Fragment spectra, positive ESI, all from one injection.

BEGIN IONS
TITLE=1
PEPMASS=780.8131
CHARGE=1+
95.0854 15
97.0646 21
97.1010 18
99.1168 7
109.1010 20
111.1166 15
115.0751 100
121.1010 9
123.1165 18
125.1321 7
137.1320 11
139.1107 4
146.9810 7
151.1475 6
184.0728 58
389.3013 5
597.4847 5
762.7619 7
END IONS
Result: By mass alone: 151.1475 C11H19+, 137.1320 C10H17+, 125.1321 C9H17+, 123.1165 C9H15+, 121.1010 C9H13+, 115.0751 C6H11O2+, 111.1166 C8H15+, 109.1010 C8H13+, 99.1168 C7H15+, 97.1010 C7H13+, 97.0646 C6H9O+, 95.0854 C7H11+. Retention 4204 s.

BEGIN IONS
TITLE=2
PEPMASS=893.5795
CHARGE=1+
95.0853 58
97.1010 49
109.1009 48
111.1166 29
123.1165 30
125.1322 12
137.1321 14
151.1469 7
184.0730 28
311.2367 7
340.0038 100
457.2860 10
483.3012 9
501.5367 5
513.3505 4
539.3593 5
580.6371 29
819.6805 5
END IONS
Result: By mass alone: 151.1469 C11H19+, 137.1321 C10H17+, 125.1322 C9H17+, 123.1165 C9H15+, 111.1166 C8H15+, 109.1009 C8H13+, 97.1010 C7H13+, 95.0853 C7H11+. Retention 4209 s.

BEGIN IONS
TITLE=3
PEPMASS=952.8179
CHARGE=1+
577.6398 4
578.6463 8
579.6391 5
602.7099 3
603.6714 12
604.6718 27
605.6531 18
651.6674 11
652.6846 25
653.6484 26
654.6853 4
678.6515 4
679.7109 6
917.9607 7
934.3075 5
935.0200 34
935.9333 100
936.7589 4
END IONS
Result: Tentative composition C61H108NO6+. The selected precursor is its M+2 isotope peak. Retention 4211 s.

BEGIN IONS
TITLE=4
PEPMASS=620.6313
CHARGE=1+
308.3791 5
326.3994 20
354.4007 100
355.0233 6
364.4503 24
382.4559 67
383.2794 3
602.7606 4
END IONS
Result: Ion formula C41H82NO2+; adduct and structure open. This scan alone may not settle the call. Retention 4217 s.

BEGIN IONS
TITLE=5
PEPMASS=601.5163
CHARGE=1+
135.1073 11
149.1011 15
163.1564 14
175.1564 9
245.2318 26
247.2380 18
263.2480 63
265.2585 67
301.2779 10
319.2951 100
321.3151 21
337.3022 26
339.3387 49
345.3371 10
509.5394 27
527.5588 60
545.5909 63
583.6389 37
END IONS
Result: Tentative composition C39H69O4+. Some main peaks are unassigned, so the spectrum may be mixed. Retention 4219 s.

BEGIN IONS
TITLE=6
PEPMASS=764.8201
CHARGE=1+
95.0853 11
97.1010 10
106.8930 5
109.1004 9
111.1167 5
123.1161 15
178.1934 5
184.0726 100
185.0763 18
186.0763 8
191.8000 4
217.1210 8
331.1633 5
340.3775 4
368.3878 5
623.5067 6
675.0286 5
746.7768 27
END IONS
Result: By mass alone: 123.1161 C9H15+, 111.1167 C8H15+, 109.1004 C8H13+, 97.1010 C7H13+, 95.0853 C7H11+. Retention 4224 s.

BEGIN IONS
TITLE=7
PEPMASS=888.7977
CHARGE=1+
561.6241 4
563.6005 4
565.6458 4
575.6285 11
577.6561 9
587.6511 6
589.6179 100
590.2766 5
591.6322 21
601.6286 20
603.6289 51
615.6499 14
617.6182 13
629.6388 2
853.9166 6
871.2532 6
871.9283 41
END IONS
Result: Tentative composition C56H106NO6+. This scan alone may not settle the call. Retention 4235 s.

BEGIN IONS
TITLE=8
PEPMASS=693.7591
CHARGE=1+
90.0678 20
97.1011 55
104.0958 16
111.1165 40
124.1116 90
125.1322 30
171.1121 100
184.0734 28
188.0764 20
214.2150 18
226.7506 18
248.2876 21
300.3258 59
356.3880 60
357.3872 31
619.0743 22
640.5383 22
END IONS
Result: By mass alone: 125.1322 C9H17+, 124.1116 C8H14N+, 111.1165 C8H15+, 97.1011 C7H13+. Retention 4235 s.

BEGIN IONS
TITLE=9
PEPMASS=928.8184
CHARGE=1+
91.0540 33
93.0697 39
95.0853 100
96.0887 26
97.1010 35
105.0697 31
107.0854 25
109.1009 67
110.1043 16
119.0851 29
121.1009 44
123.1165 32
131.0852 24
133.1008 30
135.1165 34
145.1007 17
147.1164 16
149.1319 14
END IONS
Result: Tentative composition C59H108NO6+. Retention 4239 s.

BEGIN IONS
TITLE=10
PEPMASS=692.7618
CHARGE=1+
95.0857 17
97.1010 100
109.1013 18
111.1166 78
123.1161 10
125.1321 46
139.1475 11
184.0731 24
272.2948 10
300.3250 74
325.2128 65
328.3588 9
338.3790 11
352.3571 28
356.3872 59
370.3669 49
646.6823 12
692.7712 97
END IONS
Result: Reads as inorganic or metal-containing ion. This scan alone may not settle the call. Retention 4240 s.

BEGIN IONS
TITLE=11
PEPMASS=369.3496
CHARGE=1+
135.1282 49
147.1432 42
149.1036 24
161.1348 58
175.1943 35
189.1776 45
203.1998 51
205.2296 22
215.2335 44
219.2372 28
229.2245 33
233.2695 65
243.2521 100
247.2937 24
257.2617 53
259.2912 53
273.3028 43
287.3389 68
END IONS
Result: Ion formula C27H45+; adduct and structure open. This scan alone may not settle the call. Some main peaks are unassigned, so the spectrum may be mixed. Retention 4242 s.

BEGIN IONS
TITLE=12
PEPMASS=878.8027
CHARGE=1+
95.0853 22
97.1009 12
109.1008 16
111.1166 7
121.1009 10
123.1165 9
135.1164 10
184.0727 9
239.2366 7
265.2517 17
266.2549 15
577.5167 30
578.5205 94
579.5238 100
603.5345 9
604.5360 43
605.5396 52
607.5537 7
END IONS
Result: By mass alone: 135.1164 C10H15+, 123.1165 C9H15+, 121.1009 C9H13+, 111.1166 C8H15+, 109.1008 C8H13+, 97.1009 C7H13+, 95.0853 C7H11+. Retention 4245 s.

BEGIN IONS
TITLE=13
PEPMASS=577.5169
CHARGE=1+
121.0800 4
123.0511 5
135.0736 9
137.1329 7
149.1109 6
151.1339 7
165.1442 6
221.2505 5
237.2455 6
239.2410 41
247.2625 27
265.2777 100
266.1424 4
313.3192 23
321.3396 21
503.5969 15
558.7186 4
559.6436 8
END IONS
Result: Tentative composition C37H69O4+. This scan alone may not settle the call. Retention 4247 s.

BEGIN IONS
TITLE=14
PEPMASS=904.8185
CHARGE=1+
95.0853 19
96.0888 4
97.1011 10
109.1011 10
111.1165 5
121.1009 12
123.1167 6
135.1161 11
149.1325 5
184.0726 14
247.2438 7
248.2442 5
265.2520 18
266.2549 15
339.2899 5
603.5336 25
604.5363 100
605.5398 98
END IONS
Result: Ion formula C57H108NO6+; adduct and structure open. The selected precursor is its M+2 isotope peak. Retention 4249 s.

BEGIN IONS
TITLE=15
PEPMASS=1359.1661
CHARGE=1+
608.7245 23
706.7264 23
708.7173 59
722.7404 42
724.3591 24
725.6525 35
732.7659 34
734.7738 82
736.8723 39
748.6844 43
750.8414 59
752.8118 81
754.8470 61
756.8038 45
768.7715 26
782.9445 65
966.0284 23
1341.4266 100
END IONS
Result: Tentative composition C94H152NO4+. Another ion of the same compound would help confirm this. Some main peaks are unassigned, so the spectrum may be mixed. Retention 4250 s.

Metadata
Sample origin: Homo sapiens
Instrument: LTQ Orbitrap Velos
Treatment: mock infection (control)
Time: 24 h
Material: primary lung fibroblasts
Method: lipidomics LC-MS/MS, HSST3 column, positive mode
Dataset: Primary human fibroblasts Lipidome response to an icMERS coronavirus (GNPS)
